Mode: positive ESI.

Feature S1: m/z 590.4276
DOMINANT (above 50% of base peak): [89.060 133.086]
INTERMEDIATE (10-50%): [85.102 [C6H13+] 87.045 [C4H7O2+] 121.066 [C8H9O+] 147.082 [C10H11O+] 177.114 247.209 291.232 [C19H31O2+]]
MINOR (below 10%): [135.082 [C9H11O+] 146.097 149.097 [C10H13O+] 165.092 [C10H13O2+] 272.156 292.234 436.045 447.267 574.409 583.457]
Which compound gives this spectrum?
[M+NH4]+ of C31H56O9; a weak lead is CCCCCCCCCc1ccc(OCCOCCOCCOCCOCCOCCOCCOCCO)cc1 or something close to it. Likely class: Phenol ethers. RT 407 s.
Structure candidates for C31H56O9 [M+NH4]+, most likely first: CCCCCCCCCc1ccc(OCCOCCOCCOCCOCCOCCOCCOCCO)cc1 0.30; CCCCCCC(C)(C)c1ccc(OCCOCCOCCOCCOCCOCCOCCOCCO)cc1 0.20; not listed 0.50

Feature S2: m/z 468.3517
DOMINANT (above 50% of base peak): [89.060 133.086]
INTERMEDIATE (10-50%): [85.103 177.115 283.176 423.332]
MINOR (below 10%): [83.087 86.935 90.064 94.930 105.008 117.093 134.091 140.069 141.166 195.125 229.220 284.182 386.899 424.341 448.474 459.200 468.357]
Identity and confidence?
Losses from the precursor: CH3NO to 423.332. Small ions: 89.060 C4H9O2+, 85.103 C6H13+. RT 412 s.

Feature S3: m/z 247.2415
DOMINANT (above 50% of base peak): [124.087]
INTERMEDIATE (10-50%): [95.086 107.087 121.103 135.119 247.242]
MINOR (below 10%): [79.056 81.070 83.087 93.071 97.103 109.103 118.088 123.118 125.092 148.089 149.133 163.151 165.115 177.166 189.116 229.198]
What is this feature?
Composition C18H31+; not identified further. RT 410 s.

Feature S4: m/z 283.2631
DOMINANT (above 50% of base peak): [186.222]
INTERMEDIATE (10-50%): [81.071 [C6H9+] 83.087 [C6H11+] 85.103 [C6H13+] 89.060 93.070 [C7H9+] 95.086 [C7H11+] 97.066 [C6H9O+] 97.102 [C7H13+] 99.082 [C6H11O+] 107.086 [C8H11+] 109.103 [C8H13+] 111.081 [C7H11O+] 111.118 [C8H15+] 121.101 [C9H13+] 123.118 [C9H15+] 133.087 135.119 [C10H15+] 139.114 [C9H15O+] 149.133 [C11H17+] 153.129 [C10H17O+] 163.150 177.166 247.246 265.256 [C18H33O+]]
MINOR (below 10%): [80.949 125.097 [C8H13O+] 248.248]
What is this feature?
Composition C18H35O2+; not identified further. This scan alone may not settle the call. RT 400 s.

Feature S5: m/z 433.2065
DOMINANT (above 50% of base peak): [155.070 [C8H11O3+]]
INTERMEDIATE (10-50%): [111.044 [C6H7O2+] 156.073 173.081 [C8H13O4+] 217.107 [C10H17O5+] 433.206 [C20H33O10+ precursor]]
MINOR (below 10%): [83.050 [C5H7O+] 101.060 113.060 127.075 [C7H11O2+] 129.055 [C6H9O3+] 174.084 199.096 261.133 389.180 [C18H29O9+] 390.183]
What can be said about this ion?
[M+H]+ of C20H32O10; best candidate, uncertain: 1,4,7,14,17,20-hexaoxacyclohexacosane-8,13,21,26-tetrone, O=C1CCCCC(=O)OCCOCCOC(=O)CCCCC(=O)OCCOCCO1. Likely class: Carboxylic acids and derivatives. RT 411 s.
Structure candidates for C20H32O10 [M+H]+, most likely first: 1,4,7,14,17,20-hexaoxacyclohexacosane-8,13,21,26-tetrone, O=C1CCCCC(=O)OCCOCCOC(=O)CCCCC(=O)OCCOCCO1 0.67; not listed 0.33

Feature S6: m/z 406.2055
DOMINANT (above 50% of base peak): [155.070 [C8H11O3+] 389.180 [C18H29O9+]]
INTERMEDIATE (10-50%): [85.103 [C6H13+] 89.060 [C4H9O2+] 111.046 [C6H7O2+] 133.087 [C6H13O3+] 156.075 173.081 [C8H13O4+] 217.107 [C10H17O5+] 390.183]
MINOR (below 10%): [83.051 83.087 99.854 111.039 177.114 239.151 261.136 341.241 342.242 345.155 [C16H25O8+] 379.217]
Best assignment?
[M+NH4]+ of C18H28O9; a weak lead is 1,4,7,14,17-pentaoxacyclotricosane-8,13,18,23-tetrone, O=C1CCCCC(=O)OCCOC(=O)CCCCC(=O)OCCOCCO1 or something close to it. RT 409 s.
Structure candidates for C18H28O9 [M+NH4]+, most likely first: 1,4,7,14,17-pentaoxacyclotricosane-8,13,18,23-tetrone, O=C1CCCCC(=O)OCCOC(=O)CCCCC(=O)OCCOCCO1 0.36; not listed 0.64

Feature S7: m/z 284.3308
DOMINANT (above 50% of base peak): [284.331 [C19H42N+ precursor]]
INTERMEDIATE (10-50%): [186.222 [C12H28N+]]
MINOR (below 10%): [80.949 81.071 83.086 [C6H11+] 85.102 [C6H13+] 89.061 95.087 97.066 97.103 [C7H13+] 98.106 99.082 102.129 [C6H16N+] 107.087 109.103 111.118 [C8H15+] 113.097 119.087 121.103 123.118 135.118 149.134 187.228 231.213 239.090 243.179 248.250 275.158]
What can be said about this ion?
Composition C19H42N+; not identified further. Likely class: Organonitrogen compounds. This scan alone may not settle the call. RT 400 s.

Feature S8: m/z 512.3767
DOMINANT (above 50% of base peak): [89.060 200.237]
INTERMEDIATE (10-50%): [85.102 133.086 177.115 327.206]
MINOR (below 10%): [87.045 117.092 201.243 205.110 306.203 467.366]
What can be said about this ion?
Small ions: 89.060 C4H9O2+, 85.102 C6H13+. RT 410 s.

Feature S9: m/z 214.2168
DOMINANT (above 50% of base peak): [214.216 [C13H28NO+ precursor]]
INTERMEDIATE (10-50%): [99.081 [C6H11O+] 130.124 [C7H16NO+] 155.070]
MINOR (below 10%): [81.071 [C6H9+] 83.050 [C5H7O+] 83.086 [C6H11+] 84.961 85.103 [C6H13+] 87.045 88.077 [C4H10NO+] 95.087 [C7H11+] 97.102 [C7H13+] 107.087 [C8H11+] 111.046 116.145 [C7H18N+] 121.102 122.105 125.061 128.145 [C8H18N+] 129.047 129.056 157.016 157.028 158.930 159.118 176.941 204.936]
Best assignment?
Tentative composition C13H28NO+. This scan alone may not settle the call. RT 412 s.

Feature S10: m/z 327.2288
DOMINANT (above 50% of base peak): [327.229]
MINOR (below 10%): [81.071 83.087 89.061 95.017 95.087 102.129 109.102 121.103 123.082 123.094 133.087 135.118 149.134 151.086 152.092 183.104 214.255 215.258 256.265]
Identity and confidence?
Composition C20H32NaO2+; not identified further. Another ion of the same compound would help confirm this. RT 408 s.

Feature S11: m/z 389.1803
DOMINANT (above 50% of base peak): [149.023 [C8H5O3+] 155.070 [C8H11O3+]]
INTERMEDIATE (10-50%): [111.044 [C6H7O2+] 156.073 173.081 [C8H13O4+] 217.107 [C10H17O5+] 389.180 [C18H29O9+ precursor]]
MINOR (below 10%): [83.050 [C5H7O+] 83.086 101.060 127.076 [C7H11O2+] 129.055 [C6H9O3+] 167.034 [C8H7O4+] 174.084 199.097 218.110 261.132 345.158 [C16H25O8+]]
Identity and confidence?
[M+H]+ of C18H28O9; best candidate, uncertain: 1,4,7,14,17-pentaoxacyclotricosane-8,13,18,23-tetrone, O=C1CCCCC(=O)OCCOC(=O)CCCCC(=O)OCCOCCO1. RT 413 s.
Structure candidates for C18H28O9 [M+H]+, most likely first: 1,4,7,14,17-pentaoxacyclotricosane-8,13,18,23-tetrone, O=C1CCCCC(=O)OCCOC(=O)CCCCC(=O)OCCOCCO1 0.65; not listed 0.35

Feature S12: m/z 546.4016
DOMINANT (above 50% of base peak): [89.060 133.088]
INTERMEDIATE (10-50%): [85.102 [C6H13+] 121.066 [C8H9O+] 165.091 [C10H13O2+] 177.115 247.206 [C17H27O+] 291.237 292.240 403.242 529.382]
MINOR (below 10%): [87.045 [C4H7O2+] 90.064 100.003 126.092 147.081 [C10H11O+] 149.097 [C10H13O+] 163.113 [C11H15O+] 209.101 209.119 [C12H17O3+] 309.979 335.264 353.818 495.829 530.382]
What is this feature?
[M+NH4]+ of C29H52O8; a weak lead is CCCCCCCCCc1ccc(OCCOCCOCCOCCOCCOCCOCCO)cc1 or something close to it. Likely class: Benzene and substituted derivatives. RT 407 s.
Structure candidates for C29H52O8 [M+NH4]+, most likely first: CCCCCCCCCc1ccc(OCCOCCOCCOCCOCCOCCOCCO)cc1 0.22; CCCCCCC(C)(C)c1ccc(OCCOCCOCCOCCOCCOCCOCCO)cc1 0.18; not listed 0.60

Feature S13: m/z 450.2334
DOMINANT (above 50% of base peak): [155.070 [C8H11O3+] 433.206 [C20H33O10+]]
INTERMEDIATE (10-50%): [111.044 [C6H7O2+] 173.083 [C8H13O4+] 217.107 [C10H17O5+] 389.180 [C18H29O9+] 434.210]
MINOR (below 10%): [83.050 [C5H7O+] 127.076 129.056 156.076 199.099 218.113 261.137 345.159 390.190 433.150 435.221]
Identity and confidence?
Likely 1,4,7,14,17,20-hexaoxacyclohexacosane-8,13,21,26-tetrone, O=C1CCCCC(=O)OCCOCCOC(=O)CCCCC(=O)OCCOCCO1 (C20H32O10, [M+NH4]+). Likely class: Carboxylic acids and derivatives. RT 402 s.
Structure candidates for C20H32O10 [M+NH4]+, most likely first: 1,4,7,14,17,20-hexaoxacyclohexacosane-8,13,21,26-tetrone, O=C1CCCCC(=O)OCCOCCOC(=O)CCCCC(=O)OCCOCCO1 0.74; not listed 0.26

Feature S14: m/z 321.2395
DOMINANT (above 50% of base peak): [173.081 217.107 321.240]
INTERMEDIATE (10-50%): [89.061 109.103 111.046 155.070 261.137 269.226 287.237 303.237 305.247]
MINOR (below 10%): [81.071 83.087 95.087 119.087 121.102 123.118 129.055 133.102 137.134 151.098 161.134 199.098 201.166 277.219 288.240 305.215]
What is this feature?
Tentative composition C18H34NaO3+. This scan alone may not settle the call. RT 412 s.

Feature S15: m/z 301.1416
DOMINANT (above 50% of base peak): [301.143 [C16H22NaO4+ precursor]]
MINOR (below 10%): [81.071 [C6H9+] 83.087 [C6H11+] 88.077 95.087 [C7H11+] 97.102 [C7H13+] 99.081 [C6H11O+] 107.086 [C8H11+] 109.102 [C8H13+] 121.102 [C9H13+] 123.118 [C9H15+] 131.086 [C10H11+] 133.102 [C10H13+] 135.082 [C9H11O+] 135.118 [C10H15+] 147.118 [C11H15+] 159.117 [C12H15+] 173.134 [C13H17+] 213.165 253.077 255.212 257.228 271.087 279.057 283.209 285.219 297.068 298.070]
What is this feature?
C16H22NaO4+; most likely C16H22O4 as [M+Na]+. No structure assigned. This scan alone may not settle the call. RT 409 s.

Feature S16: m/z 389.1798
DOMINANT (above 50% of base peak): [149.023 [C8H5O3+] 155.070 [C8H11O3+]]
INTERMEDIATE (10-50%): [111.044 [C6H7O2+] 173.081 [C8H13O4+] 217.107 [C10H17O5+] 389.180 [C18H29O9+ precursor]]
MINOR (below 10%): [83.050 [C5H7O+] 83.086 101.060 113.060 127.075 [C7H11O2+] 129.055 [C6H9O3+] 156.073 167.034 [C8H7O4+] 174.085 199.096 218.110 261.133 345.156 [C16H25O8+]]
What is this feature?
[M+H]+ of C18H28O9; best candidate, uncertain: 1,4,7,14,17-pentaoxacyclotricosane-8,13,18,23-tetrone, O=C1CCCCC(=O)OCCOC(=O)CCCCC(=O)OCCOCCO1. RT 407 s.
Structure candidates for C18H28O9 [M+H]+, most likely first: 1,4,7,14,17-pentaoxacyclotricosane-8,13,18,23-tetrone, O=C1CCCCC(=O)OCCOC(=O)CCCCC(=O)OCCOCCO1 0.65; not listed 0.35

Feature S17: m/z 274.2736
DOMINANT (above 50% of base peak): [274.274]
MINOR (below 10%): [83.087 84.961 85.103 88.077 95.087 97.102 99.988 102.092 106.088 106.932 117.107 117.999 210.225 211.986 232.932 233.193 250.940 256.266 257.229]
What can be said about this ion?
Composition C16H36NO2+; not identified further. RT 400 s.

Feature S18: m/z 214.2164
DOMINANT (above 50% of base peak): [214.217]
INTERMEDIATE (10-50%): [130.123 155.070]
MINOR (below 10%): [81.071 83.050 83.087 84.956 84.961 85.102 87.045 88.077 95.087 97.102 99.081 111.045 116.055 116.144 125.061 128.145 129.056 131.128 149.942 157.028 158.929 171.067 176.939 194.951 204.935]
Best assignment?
Tentative composition C13H28NO+. This scan alone may not settle the call. RT 404 s.

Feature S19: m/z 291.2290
DOMINANT (above 50% of base peak): [291.230 [C19H31O2+ precursor]]
INTERMEDIATE (10-50%): [81.071 [C6H9+] 85.066 [C5H9O+] 95.087 [C7H11+] 109.102 [C8H13+] 147.118 [C11H15+] 255.214 269.142 273.221 [C19H29O+] 287.153]
MINOR (below 10%): [93.071 [C7H9+] 107.086 [C8H11+] 113.060 [C6H9O2+] 119.087 [C9H11+] 123.118 [C9H15+] 133.102 [C10H13+] 149.134 [C11H17+] 159.119 [C12H15+] 185.135 187.149 [C14H19+] 189.165 [C14H21+] 199.149 213.164 [C16H21+] 215.182 [C16H23+] 227.098 229.197 [C17H25+] 245.108 274.227]
Which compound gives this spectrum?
Composition C19H31O2+; not identified further. This scan alone may not settle the call. RT 409 s.
Structure candidates for C19H30O2 [M+H]+, most likely first: androst-5-en-3beta,17beta-diol, CC12CCC(O)CC1=CCC1C2CCC2(C)C(O)CCC12 0.29; 4-Androstenediol, CC12CCC(O)C=C1CCC1C2CCC2(C)C(O)CCC12 0.05; Dihydrotestosterone, CC12CCC3C(CCC4CC(=O)CCC43C)C1CCC2O 0.04; Androsterone, CC12CCC3C(CCC4CC(O)CCC43C)C1CCC2=O 0.03; not listed 0.59

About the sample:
Acquired on: Q Exactive
Preparation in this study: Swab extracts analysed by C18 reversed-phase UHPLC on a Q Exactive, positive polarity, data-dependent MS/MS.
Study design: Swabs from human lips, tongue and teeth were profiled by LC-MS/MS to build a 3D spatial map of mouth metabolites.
Run type: standard
Method: C18 RP-UHPLC, Q Exactive, positive mode
Data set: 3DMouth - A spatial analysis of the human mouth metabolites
Keywords: Human, Swab, Mouth, Teeth
